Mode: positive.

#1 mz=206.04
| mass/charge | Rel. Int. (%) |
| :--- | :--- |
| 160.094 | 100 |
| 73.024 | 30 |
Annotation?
Likely inorganic or metal-containing ion. This scan alone may not settle the call. Estimated probability 0.78. It comes off at 0.1 min.

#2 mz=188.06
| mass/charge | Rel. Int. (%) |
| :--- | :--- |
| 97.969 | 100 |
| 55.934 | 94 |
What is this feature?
Likely inorganic or metal-containing ion. This scan alone may not settle the call. Estimated probability 0.78. It comes off at 0.1 min.

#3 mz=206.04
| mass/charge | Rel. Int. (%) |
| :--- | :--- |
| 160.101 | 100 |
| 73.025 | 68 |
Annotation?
Likely inorganic or metal-containing ion. This scan alone may not settle the call. Estimated probability 0.78. It comes off at 0.1 min.

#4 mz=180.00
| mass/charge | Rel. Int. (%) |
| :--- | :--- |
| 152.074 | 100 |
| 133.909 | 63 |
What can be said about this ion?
Likely inorganic or metal-containing ion. This scan alone may not settle the call. Estimated probability 0.78. It comes off at 0.2 min.

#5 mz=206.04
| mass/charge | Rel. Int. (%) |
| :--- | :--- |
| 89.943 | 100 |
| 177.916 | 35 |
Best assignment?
Likely inorganic or metal-containing ion. Estimated probability 0.80. It comes off at 0.3 min.

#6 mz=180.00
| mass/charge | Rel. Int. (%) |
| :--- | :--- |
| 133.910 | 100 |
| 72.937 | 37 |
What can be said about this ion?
Likely inorganic or metal-containing ion. Estimated probability 0.80. It comes off at 0.3 min.

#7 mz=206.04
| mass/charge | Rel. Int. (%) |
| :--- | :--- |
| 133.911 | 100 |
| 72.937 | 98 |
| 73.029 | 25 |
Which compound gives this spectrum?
Likely inorganic or metal-containing ion. This scan alone may not settle the call. Estimated probability 0.78. It comes off at 0.4 min.

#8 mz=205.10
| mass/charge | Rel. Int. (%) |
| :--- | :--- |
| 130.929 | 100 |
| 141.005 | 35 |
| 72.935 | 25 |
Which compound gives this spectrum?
Likely inorganic or metal-containing ion. This scan alone may not settle the call. Estimated probability 0.78. It comes off at 0.4 min.

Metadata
Organism: Mus musculus
Instrument: ABI Sciex 5600 TripleTOF
Preparation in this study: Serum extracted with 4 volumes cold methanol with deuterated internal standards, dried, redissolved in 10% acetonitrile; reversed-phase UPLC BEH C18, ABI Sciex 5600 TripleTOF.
Material: serum
Treatment: none (chow diet)
Genotype: wild type
This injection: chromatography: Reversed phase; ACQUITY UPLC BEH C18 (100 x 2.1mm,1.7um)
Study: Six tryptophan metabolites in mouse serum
